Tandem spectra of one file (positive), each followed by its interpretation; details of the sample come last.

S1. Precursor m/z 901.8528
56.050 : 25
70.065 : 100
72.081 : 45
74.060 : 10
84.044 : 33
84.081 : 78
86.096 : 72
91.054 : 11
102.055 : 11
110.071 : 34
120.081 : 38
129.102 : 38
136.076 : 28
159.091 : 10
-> Small ions: 86.096 C5H12N+, 84.081 C5H10N+, 70.065 C4H8N+. Often a marker: 86.096 (leucine or isoleucine immonium), 84.081 (lysine or pipecolate immonium), 70.065 (proline immonium); isomers are possible. No formula scored well. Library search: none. tR 311 s.

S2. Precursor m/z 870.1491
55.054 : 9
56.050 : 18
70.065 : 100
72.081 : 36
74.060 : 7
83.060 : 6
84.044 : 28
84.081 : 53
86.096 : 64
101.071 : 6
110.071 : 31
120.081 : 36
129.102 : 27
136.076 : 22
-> Small ions: 86.096 C5H12N+, 84.081 C5H10N+, 70.065 C4H8N+. Often a marker: 86.096 (leucine or isoleucine immonium), 84.081 (lysine or pipecolate immonium), 70.065 (proline immonium); isomers are possible. No formula scored well. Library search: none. tR 311 s.

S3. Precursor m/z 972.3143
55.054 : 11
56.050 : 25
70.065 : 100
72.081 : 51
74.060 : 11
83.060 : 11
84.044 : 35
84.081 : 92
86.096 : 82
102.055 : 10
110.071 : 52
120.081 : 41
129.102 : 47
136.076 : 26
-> Small ions: 86.096 C5H12N+, 84.081 C5H10N+, 70.065 C4H8N+. Often a marker: 86.096 (leucine or isoleucine immonium), 84.081 (lysine or pipecolate immonium), 70.065 (proline immonium); isomers are possible. No formula scored well. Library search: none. tR 312 s.

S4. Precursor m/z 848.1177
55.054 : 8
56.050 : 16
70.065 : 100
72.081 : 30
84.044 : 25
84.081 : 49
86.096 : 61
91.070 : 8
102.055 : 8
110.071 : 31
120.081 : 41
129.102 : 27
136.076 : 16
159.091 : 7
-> Small ions: 86.096 C5H12N+, 84.081 C5H10N+, 70.065 C4H8N+. Often a marker: 86.096 (leucine or isoleucine immonium), 84.081 (lysine or pipecolate immonium), 70.065 (proline immonium); isomers are possible. No formula scored well. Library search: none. tR 312 s.

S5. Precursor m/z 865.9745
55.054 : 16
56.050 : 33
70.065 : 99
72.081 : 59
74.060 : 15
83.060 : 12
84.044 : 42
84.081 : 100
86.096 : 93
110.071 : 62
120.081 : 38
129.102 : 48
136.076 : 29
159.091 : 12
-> Small ions: 86.096 C5H12N+, 84.081 C5H10N+, 70.065 C4H8N+. Often a marker: 86.096 (leucine or isoleucine immonium), 84.081 (lysine or pipecolate immonium), 70.065 (proline immonium); isomers are possible. No formula scored well. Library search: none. tR 312 s.

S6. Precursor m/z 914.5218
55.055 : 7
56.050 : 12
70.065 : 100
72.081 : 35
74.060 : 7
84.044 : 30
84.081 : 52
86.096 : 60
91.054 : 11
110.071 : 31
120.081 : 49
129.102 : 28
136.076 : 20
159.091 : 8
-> Small ions: 86.096 C5H12N+, 84.081 C5H10N+, 70.065 C4H8N+. Often a marker: 86.096 (leucine or isoleucine immonium), 84.081 (lysine or pipecolate immonium), 70.065 (proline immonium); isomers are possible. No formula scored well. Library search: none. tR 313 s.

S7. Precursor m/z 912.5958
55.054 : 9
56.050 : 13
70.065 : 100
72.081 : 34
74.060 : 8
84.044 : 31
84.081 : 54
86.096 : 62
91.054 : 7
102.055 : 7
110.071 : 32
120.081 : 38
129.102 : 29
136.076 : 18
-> Small ions: 86.096 C5H12N+, 84.081 C5H10N+, 70.065 C4H8N+. Often a marker: 86.096 (leucine or isoleucine immonium), 84.081 (lysine or pipecolate immonium), 70.065 (proline immonium); isomers are possible. No formula scored well. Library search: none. tR 313 s.

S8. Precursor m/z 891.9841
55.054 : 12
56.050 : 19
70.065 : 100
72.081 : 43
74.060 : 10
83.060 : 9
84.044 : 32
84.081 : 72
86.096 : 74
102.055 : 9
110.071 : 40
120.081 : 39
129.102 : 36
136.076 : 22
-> Small ions: 86.096 C5H12N+, 84.081 C5H10N+, 70.065 C4H8N+. Often a marker: 86.096 (leucine or isoleucine immonium), 84.081 (lysine or pipecolate immonium), 70.065 (proline immonium); isomers are possible. No formula scored well. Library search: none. tR 313 s.

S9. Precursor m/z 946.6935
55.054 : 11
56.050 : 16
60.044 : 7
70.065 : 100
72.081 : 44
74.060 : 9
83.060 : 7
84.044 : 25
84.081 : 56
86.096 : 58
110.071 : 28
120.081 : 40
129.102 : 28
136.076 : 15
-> Small ions: 86.096 C5H12N+, 84.081 C5H10N+, 70.065 C4H8N+. Often a marker: 86.096 (leucine or isoleucine immonium), 84.081 (lysine or pipecolate immonium), 70.065 (proline immonium); isomers are possible. No formula scored well. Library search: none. tR 314 s.

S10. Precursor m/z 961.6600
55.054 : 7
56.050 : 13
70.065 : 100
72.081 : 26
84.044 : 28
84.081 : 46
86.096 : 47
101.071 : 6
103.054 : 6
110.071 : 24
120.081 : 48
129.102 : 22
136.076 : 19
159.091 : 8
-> Small ions: 86.096 C5H12N+, 84.081 C5H10N+, 70.065 C4H8N+. Often a marker: 86.096 (leucine or isoleucine immonium), 84.081 (lysine or pipecolate immonium), 70.065 (proline immonium); isomers are possible. No formula scored well. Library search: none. tR 315 s.

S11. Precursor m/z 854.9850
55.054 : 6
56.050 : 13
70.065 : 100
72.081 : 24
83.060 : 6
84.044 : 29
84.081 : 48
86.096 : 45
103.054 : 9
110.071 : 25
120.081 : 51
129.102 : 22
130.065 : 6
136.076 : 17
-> Small ions: 86.096 C5H12N+, 84.081 C5H10N+, 70.065 C4H8N+. Often a marker: 86.096 (leucine or isoleucine immonium), 84.081 (lysine or pipecolate immonium), 70.065 (proline immonium); isomers are possible. No formula scored well. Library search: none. tR 315 s.

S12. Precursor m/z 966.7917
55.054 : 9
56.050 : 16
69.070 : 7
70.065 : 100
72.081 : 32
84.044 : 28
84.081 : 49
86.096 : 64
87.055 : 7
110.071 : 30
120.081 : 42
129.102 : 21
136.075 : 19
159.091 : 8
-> Small ions: 86.096 C5H12N+, 84.081 C5H10N+, 70.065 C4H8N+. Often a marker: 86.096 (leucine or isoleucine immonium), 84.081 (lysine or pipecolate immonium), 70.065 (proline immonium); isomers are possible. No formula scored well. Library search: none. tR 315 s.

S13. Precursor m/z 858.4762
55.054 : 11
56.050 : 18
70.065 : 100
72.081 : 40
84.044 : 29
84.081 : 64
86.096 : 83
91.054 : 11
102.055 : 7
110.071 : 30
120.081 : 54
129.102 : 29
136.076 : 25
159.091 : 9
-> Small ions: 86.096 C5H12N+, 84.081 C5H10N+, 70.065 C4H8N+. Often a marker: 86.096 (leucine or isoleucine immonium), 84.081 (lysine or pipecolate immonium), 70.065 (proline immonium); isomers are possible. No formula scored well. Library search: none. tR 316 s.

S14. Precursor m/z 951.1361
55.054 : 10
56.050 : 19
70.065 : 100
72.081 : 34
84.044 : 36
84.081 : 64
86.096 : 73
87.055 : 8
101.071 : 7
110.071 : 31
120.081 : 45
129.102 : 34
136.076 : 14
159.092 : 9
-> Small ions: 86.096 C5H12N+, 84.081 C5H10N+, 70.065 C4H8N+. Often a marker: 86.096 (leucine or isoleucine immonium), 84.081 (lysine or pipecolate immonium), 70.065 (proline immonium); isomers are possible. No formula scored well. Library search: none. tR 316 s.

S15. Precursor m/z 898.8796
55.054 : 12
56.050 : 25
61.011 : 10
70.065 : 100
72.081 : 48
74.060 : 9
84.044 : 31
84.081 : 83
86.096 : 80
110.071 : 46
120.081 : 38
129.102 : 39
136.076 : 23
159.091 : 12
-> Small ions: 86.096 C5H12N+, 84.081 C5H10N+, 70.065 C4H8N+. Often a marker: 86.096 (leucine or isoleucine immonium), 84.081 (lysine or pipecolate immonium), 70.065 (proline immonium); isomers are possible. No formula scored well. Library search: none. tR 316 s.

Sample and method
Species: Mus musculus
Instrument: Q Exactive
Preparation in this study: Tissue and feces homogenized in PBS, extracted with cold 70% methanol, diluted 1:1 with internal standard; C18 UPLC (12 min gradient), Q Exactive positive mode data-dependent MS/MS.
Run details: extract: 70% methanol; material: liver
Dataset: BAAT knockout mouse metabolome
